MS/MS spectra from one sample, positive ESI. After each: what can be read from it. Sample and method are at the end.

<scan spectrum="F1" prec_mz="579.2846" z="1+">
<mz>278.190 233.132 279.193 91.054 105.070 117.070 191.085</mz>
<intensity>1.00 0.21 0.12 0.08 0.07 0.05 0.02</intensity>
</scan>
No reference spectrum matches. Formula candidates: C24H43N4O12+ (score 0.10, explains 93%). By mass alone: 105.070 C8H9+, 91.054 C7H7+. RT = 289 s

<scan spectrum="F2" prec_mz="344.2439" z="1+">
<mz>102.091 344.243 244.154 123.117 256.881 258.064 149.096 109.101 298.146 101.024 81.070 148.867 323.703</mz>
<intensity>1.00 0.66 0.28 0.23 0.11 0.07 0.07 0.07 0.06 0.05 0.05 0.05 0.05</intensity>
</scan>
Ion C18H34NO5+, likely [M+H]+ of C18H33NO5; structure open. Class: Fatty Acyls. A better scan would help confirm this. (p = 0.89). RT = 292 s

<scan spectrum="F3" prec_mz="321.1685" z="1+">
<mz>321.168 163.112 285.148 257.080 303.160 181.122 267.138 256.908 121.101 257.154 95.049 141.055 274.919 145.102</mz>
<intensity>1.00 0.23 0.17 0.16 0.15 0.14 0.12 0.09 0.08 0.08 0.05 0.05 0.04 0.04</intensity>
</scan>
Main product ions: 303.160 C18H23O4+, 285.148 C18H21O3+, 267.138 C18H19O2+, 181.122 C11H17O2+, 163.112 C11H15O+, 121.101 C9H13+. Ion C18H25O5+, likely [M+H]+ of C18H24O5; structure open. (p = 0.85). RT = 294 s

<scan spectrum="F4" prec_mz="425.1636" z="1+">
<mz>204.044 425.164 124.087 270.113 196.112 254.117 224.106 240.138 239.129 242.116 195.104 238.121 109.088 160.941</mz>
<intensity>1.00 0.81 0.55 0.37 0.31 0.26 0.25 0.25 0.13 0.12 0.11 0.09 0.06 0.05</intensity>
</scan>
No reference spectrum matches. Formula candidates: C22H25N4O3S+ (score 0.73, explains 84%). If right, neutral C22H24N4O3S, [M+H]+. Assuming C22H25N4O3S+: assigned ions: 270.113 C16H16NO3+, 254.117 C16H16NO2+, 239.129 C14H15N4+, 124.087 C6H10N3+. RT = 302 s

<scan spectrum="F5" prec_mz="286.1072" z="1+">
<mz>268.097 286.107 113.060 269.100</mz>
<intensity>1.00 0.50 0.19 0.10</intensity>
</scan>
Peaks explained: 268.097 C16H14NO3+, 113.060 C6H9O2+. Ion C16H16NO4+, likely [M+H]+ of C16H15NO4; structure open. (p = 0.88). RT = 305 s.
Structure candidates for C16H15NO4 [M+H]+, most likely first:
- Coumarin 343, O=C(O)c1cc2cc3c4c(c2oc1=O)CCCN4CCC3 (49%)
- other (51%)

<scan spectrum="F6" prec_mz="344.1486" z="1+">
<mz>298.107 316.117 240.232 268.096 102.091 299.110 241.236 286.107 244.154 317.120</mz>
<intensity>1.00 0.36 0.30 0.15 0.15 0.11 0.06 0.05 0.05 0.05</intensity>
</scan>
Ion C19H22NO5+, likely [M+H]+ of C19H21NO5; structure open. (p = 0.86). RT = 307 s

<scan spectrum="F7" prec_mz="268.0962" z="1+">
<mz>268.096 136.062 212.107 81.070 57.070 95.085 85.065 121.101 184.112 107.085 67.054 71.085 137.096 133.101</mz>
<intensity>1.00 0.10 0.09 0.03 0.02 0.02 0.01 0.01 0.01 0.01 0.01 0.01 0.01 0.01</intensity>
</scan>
The ion is C16H14NO3+. Another ion of the same compound would help confirm this. RT = 307 s

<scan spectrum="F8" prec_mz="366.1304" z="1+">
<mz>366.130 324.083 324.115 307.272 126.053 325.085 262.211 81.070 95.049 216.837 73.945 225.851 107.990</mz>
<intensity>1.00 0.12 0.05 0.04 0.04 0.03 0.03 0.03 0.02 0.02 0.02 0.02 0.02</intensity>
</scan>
The ion is C19H21NNaO5+. Another ion of the same compound would help confirm this. RT = 307 s

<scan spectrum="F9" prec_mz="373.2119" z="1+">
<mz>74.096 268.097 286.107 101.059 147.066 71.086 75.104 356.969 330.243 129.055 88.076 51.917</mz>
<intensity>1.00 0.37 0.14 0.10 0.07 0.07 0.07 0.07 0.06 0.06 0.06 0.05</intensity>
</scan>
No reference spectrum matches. Formula candidates: C21H29N2O4+ (score 0.31, explains 51%). By mass alone: 101.059 C5H9O2+, 88.076 C4H10NO+, 74.096 C4H12N+, 71.086 C5H11+. RT = 308 s

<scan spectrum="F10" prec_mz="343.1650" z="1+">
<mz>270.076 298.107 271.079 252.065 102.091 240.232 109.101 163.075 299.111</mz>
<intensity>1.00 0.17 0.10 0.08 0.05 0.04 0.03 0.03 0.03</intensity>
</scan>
Fragment formulas: 298.107 C17H16NO4+, 270.076 C15H12NO4+, 102.091 C5H12NO+. Ion formula probably C19H23N2O4+. (p = 0.58). RT = 315 s

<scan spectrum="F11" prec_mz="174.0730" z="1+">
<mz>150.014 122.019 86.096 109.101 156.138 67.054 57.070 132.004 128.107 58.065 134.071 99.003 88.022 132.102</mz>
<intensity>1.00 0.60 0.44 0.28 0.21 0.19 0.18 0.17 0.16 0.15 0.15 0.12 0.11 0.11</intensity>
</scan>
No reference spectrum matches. No formula scored well. By mass alone: 58.065 C3H8N+. RT = 325 s

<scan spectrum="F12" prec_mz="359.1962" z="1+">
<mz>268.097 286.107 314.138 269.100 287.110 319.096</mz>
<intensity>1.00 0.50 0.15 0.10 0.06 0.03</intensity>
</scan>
Ion formula probably C20H27N2O4+. Some main peaks are unassigned, so the spectrum may be mixed. RT = 330 s

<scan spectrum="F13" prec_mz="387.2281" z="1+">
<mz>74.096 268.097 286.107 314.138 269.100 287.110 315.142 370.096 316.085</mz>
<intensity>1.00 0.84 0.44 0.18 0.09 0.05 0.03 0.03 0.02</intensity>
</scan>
Ion C22H31N2O4+, likely [M+H]+ of C22H30N2O4; structure open. (p = 0.90). RT = 330 s

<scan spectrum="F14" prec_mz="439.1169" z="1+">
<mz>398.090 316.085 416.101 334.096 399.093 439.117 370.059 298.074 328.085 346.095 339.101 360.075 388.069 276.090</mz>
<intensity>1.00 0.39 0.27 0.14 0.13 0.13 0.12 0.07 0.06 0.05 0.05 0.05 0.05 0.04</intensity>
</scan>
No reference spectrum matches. Formula candidates: C19H23N2O8S+ (score 0.38, explains 78%). RT = 333 s

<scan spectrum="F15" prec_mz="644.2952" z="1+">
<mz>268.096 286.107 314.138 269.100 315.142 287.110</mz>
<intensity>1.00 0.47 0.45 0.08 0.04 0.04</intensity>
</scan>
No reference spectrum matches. Formula candidates: C32H48NNaO9P+ (score 0.26, explains 100%). RT = 334 s

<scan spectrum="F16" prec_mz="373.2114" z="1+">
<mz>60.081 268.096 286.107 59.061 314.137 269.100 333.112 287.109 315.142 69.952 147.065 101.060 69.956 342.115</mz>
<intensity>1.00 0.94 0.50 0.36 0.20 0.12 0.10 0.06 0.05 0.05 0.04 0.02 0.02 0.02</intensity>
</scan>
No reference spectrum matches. Formula candidates: C21H29N2O4+ (score 0.37, explains 52%). Neutral losses: C3H9N to 314.137. By mass alone: 60.081 C3H10N+, 59.061 C2H7N2+. RT = 338 s

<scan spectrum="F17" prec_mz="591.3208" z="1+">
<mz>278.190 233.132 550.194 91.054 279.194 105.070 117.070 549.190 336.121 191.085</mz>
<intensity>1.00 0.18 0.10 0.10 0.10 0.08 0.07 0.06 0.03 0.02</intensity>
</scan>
Ion formula probably C38H43N2O4+. (p = 0.71). RT = 338 s

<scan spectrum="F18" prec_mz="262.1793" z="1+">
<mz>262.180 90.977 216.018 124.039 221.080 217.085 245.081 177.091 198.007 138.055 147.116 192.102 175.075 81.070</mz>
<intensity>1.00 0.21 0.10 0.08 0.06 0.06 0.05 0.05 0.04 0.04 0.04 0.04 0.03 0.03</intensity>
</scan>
The ion is C16H24NO2+. A better scan would help confirm this. RT = 339 s

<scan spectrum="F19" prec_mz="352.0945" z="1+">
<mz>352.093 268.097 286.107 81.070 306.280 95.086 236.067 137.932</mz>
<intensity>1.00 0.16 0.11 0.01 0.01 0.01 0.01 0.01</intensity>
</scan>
[M+K]+ of C18H19NO4, probably Coumarin 314, CCOC(=O)c1cc2cc3c4c(c2oc1=O)CCCN4CCC3. Class: Coumarins and derivatives. Another ion of the same compound would help confirm this. (p = 0.86). RT = 345 s

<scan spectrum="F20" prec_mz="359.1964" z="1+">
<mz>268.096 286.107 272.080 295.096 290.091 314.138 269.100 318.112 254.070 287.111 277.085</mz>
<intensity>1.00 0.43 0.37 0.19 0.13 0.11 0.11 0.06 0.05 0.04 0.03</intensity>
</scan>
Main product ions: 314.138 C18H20NO4+, 286.107 C16H16NO4+. Ion formula probably C20H27N2O4+. Some main peaks are unassigned, so the spectrum may be mixed. RT = 351 s

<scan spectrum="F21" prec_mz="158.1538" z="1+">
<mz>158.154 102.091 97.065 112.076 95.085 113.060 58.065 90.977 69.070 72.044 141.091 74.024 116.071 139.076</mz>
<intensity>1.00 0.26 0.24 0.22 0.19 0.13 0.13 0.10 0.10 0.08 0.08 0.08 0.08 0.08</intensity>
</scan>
Fragments: 102.091 C5H12NO+, 95.085 C7H11+, 72.044 C3H6NO+, 69.070 C5H9+, 58.065 C3H8N+. Ion C9H20NO+, likely [M+H]+ of C9H19NO; structure open. RT = 357 s

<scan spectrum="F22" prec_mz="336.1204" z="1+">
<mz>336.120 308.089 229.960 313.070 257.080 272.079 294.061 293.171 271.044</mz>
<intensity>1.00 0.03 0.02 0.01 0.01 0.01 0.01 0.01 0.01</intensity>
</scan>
Tentatively Coumarin 314, CCOC(=O)c1cc2cc3c4c(c2oc1=O)CCCN4CCC3 (C18H19NO4, [M+Na]+). RT = 361 s

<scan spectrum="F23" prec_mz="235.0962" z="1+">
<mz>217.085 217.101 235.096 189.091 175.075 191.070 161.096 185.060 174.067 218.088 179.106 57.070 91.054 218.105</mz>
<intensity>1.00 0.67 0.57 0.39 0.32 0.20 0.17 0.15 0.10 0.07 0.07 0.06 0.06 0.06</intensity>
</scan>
Ion C13H15O4+, likely [M+H]+ of C13H14O4; structure open. (p = 0.79). RT = 371 s

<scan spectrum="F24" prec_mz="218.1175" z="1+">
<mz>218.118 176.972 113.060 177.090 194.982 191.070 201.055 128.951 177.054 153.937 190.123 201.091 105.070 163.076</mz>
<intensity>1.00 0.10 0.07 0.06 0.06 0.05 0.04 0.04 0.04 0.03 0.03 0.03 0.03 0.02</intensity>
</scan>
Ion formula probably C13H16NO2+. The call may need more than this one scan. RT = 371 s

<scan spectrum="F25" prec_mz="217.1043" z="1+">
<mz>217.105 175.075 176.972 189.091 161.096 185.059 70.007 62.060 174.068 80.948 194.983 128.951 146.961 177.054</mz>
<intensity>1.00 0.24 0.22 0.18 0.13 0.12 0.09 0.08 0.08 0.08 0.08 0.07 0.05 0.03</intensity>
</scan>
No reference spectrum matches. No formula scored well. RT = 380 s

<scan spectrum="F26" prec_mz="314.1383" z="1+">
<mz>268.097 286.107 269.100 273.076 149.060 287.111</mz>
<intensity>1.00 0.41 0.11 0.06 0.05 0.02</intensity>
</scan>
Fragments: 286.107 C16H16NO4+, 268.097 C16H14NO3+, 149.060 C9H9O2+. Tentatively Coumarin 314, CCOC(=O)c1cc2cc3c4c(c2oc1=O)CCCN4CCC3 (C18H19NO4, [M+H]+). Class: Coumarins and derivatives. (p = 0.61). RT = 382 s.
Structure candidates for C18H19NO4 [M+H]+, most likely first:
- Coumarin 314, CCOC(=O)c1cc2cc3c4c(c2oc1=O)CCCN4CCC3 (61%)
- other (39%)

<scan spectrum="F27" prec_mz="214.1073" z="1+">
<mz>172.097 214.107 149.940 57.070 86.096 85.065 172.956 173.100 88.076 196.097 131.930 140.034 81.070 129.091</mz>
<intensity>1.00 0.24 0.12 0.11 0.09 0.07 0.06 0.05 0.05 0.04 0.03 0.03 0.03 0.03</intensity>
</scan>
Assigned ions: 172.097 C8H14NO3+, 86.096 C5H12N+, 85.065 C5H9O+, 57.070 C4H9+. Ion C10H16NO4+, likely [M+H]+ of C10H15NO4; structure open. (p = 0.71). RT = 390 s

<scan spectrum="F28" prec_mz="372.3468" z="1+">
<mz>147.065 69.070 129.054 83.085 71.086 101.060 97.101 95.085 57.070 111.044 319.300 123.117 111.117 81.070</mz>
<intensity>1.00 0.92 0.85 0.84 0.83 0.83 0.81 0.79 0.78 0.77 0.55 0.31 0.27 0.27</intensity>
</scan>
Peaks explained: 129.054 C6H9O3+, 83.085 C6H11+, 71.086 C5H11+, 69.070 C5H9+. The ion is C22H46NO3+. (p = 0.91). RT = 409 s

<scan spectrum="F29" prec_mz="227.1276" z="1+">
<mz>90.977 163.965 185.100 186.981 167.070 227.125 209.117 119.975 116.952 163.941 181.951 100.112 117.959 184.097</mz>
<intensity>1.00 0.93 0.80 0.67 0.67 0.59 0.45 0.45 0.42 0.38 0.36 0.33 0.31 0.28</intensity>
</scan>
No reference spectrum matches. No formula scored well. Neutral losses: H2O to 209.117. RT = 416 s

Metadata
Mass spectrometer: Q Exactive
Run details: extract: ethyl acetate; run type: standard; method: C18 reverse phase, positive ESI, Q Exactive
Dataset: Chemical and Genetic Fungal Diversity
Repository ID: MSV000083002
